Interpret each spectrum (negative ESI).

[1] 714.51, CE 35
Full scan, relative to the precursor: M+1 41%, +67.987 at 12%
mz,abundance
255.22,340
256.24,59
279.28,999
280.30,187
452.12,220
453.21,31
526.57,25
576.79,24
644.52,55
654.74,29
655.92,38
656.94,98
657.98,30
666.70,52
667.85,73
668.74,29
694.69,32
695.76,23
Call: Ion formula probably C39H73NO8P-. This spectrum alone may not be enough to confirm it. Eluted at 58.4 min.

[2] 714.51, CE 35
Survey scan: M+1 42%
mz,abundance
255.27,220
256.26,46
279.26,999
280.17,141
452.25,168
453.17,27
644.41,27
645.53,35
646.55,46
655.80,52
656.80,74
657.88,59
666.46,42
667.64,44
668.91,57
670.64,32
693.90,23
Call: Ion formula probably C39H73NO8P-. This spectrum alone may not be enough to confirm it. Estimated probability 0.64. Eluted at 58.5 min.

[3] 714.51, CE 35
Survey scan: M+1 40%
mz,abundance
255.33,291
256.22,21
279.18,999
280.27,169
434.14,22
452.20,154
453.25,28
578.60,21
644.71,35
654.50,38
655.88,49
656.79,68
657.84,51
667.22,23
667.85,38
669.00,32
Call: Ion formula probably C39H73NO8P-. This spectrum alone may not be enough to confirm it. Eluted at 58.5 min.

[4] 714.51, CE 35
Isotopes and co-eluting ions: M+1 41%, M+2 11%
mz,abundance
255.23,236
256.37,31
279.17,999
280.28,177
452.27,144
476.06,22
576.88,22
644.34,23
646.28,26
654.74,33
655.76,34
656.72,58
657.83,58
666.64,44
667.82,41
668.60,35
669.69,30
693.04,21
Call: Ion formula probably C39H73NO8P-. This spectrum alone may not be enough to confirm it. Eluted at 58.6 min.

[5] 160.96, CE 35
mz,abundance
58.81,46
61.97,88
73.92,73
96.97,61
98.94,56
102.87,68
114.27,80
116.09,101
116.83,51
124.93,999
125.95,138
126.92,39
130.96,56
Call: Ion formula probably C6H3Cl2O-. This spectrum alone may not be enough to confirm it. Eluted at 58.6 min.

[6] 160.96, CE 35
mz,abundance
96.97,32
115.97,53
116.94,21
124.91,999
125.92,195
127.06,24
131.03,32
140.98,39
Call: Ion formula probably C6H3Cl2O-. This spectrum alone may not be enough to confirm it. Eluted at 58.7 min.

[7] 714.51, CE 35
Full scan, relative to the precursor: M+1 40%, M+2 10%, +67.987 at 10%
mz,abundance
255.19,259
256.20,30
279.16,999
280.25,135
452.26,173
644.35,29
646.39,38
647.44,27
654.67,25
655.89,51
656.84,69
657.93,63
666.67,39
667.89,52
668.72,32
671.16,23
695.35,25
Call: Ion formula probably C39H73NO8P-. This spectrum alone may not be enough to confirm it. Eluted at 58.8 min.

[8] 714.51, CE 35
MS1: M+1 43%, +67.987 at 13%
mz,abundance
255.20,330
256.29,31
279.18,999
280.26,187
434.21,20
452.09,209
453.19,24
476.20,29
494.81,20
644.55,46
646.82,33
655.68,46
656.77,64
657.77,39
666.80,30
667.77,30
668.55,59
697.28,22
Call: Ion formula probably C39H73NO8P-. This spectrum alone may not be enough to confirm it. Eluted at 58.8 min.

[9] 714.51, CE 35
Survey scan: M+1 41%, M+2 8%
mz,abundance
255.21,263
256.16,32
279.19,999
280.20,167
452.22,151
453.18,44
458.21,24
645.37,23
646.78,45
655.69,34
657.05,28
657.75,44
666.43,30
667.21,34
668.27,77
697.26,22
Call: Ion formula probably C39H73NO8P-. This spectrum alone may not be enough to confirm it. Eluted at 58.9 min.

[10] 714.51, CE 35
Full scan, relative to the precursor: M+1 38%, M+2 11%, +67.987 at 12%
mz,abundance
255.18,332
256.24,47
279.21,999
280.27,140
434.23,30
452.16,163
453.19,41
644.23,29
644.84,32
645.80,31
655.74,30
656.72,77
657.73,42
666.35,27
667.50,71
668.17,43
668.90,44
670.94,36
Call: Ion formula probably C39H73NO8P-. This spectrum alone may not be enough to confirm it. Estimated probability 0.61. Eluted at 59.1 min.

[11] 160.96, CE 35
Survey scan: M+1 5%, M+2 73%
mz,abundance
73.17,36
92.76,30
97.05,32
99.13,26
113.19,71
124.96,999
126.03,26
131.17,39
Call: Ion formula probably C6H3Cl2O-. This spectrum alone may not be enough to confirm it. Eluted at 59.3 min.

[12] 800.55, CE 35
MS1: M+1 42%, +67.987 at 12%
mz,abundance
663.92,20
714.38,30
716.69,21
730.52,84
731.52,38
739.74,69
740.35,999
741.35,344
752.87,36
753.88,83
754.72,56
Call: Ion formula probably C43H79NO10P-. This spectrum alone may not be enough to confirm it. Eluted at 59.4 min.

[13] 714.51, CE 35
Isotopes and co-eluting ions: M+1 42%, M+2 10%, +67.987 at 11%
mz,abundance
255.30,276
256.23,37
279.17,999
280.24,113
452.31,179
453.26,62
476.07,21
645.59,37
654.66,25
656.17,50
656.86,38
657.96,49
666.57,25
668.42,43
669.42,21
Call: Ion formula probably C39H73NO8P-. This spectrum alone may not be enough to confirm it. Eluted at 59.7 min.

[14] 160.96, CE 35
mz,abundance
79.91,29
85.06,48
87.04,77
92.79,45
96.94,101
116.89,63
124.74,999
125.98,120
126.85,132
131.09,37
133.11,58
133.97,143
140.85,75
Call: Ion formula probably C6H3Cl2O-. This spectrum alone may not be enough to confirm it. Eluted at 59.8 min.

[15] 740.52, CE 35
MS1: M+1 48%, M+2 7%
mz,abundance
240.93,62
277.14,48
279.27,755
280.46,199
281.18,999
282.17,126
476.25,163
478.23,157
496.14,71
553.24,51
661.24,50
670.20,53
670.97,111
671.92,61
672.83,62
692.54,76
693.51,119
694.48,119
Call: Ion formula probably C41H75NO8P-. This spectrum alone may not be enough to confirm it. Estimated probability 0.84. Eluted at 59.9 min.

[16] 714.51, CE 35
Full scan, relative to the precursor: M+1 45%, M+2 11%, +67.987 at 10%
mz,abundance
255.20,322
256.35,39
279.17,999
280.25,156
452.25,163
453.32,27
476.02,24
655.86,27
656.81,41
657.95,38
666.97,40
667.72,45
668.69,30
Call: Ion formula probably C39H73NO8P-. This spectrum alone may not be enough to confirm it. Estimated probability 0.51. Eluted at 60.1 min.

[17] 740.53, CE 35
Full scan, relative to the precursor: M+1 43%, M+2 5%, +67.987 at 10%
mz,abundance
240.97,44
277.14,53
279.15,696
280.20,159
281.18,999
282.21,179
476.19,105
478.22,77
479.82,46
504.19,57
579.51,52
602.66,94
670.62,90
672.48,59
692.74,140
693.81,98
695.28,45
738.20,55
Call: Ion formula probably C41H75NO8P-. This spectrum alone may not be enough to confirm it. Eluted at 60.2 min.

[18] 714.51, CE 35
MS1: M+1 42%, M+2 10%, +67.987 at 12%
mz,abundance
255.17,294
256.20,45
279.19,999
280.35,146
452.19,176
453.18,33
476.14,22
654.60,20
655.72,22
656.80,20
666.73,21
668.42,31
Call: Ion formula probably C39H73NO8P-. This spectrum alone may not be enough to confirm it. Estimated probability 0.61. Eluted at 60.4 min.

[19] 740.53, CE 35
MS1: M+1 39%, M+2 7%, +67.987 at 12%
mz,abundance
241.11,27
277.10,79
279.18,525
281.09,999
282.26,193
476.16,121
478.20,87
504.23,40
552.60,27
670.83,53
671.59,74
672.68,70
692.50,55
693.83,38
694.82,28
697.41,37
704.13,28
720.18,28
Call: Ion formula probably C41H75NO8P-. This spectrum alone may not be enough to confirm it. Eluted at 60.5 min.

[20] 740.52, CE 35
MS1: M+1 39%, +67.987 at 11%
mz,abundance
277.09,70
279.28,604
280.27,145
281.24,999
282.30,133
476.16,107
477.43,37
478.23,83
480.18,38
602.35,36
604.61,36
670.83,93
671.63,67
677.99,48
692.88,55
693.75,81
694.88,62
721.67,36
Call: Ion formula probably C41H75NO8P-. This spectrum alone may not be enough to confirm it. Estimated probability 0.80. Eluted at 60.6 min.

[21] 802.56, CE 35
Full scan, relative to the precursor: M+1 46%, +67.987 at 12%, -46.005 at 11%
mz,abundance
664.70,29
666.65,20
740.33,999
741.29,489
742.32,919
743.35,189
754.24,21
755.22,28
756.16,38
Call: Ion formula probably C43H81NO10P-. This spectrum alone may not be enough to confirm it. Eluted at 60.6 min.

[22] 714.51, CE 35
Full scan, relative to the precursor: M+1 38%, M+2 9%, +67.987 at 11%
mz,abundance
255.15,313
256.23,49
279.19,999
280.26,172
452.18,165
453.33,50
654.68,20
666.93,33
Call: Ion formula probably C39H73NO8P-. This spectrum alone may not be enough to confirm it. Estimated probability 0.56. Eluted at 60.6 min.

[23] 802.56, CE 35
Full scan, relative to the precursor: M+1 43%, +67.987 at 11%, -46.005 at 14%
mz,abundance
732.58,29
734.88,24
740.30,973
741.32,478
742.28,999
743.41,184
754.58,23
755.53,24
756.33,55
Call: Ion formula probably C43H81NO10P-. This spectrum alone may not be enough to confirm it. Eluted at 60.7 min.

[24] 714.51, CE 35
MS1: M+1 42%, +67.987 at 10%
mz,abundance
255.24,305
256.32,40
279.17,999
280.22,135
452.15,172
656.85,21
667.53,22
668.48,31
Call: Ion formula probably C39H73NO8P-. This spectrum alone may not be enough to confirm it. Estimated probability 0.63. Eluted at 60.8 min.

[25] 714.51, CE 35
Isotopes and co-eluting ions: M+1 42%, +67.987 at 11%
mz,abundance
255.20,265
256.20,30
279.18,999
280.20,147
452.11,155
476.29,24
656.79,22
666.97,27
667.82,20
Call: Ion formula probably C39H73NO8P-. This spectrum alone may not be enough to confirm it. Estimated probability 0.64. Eluted at 60.9 min.
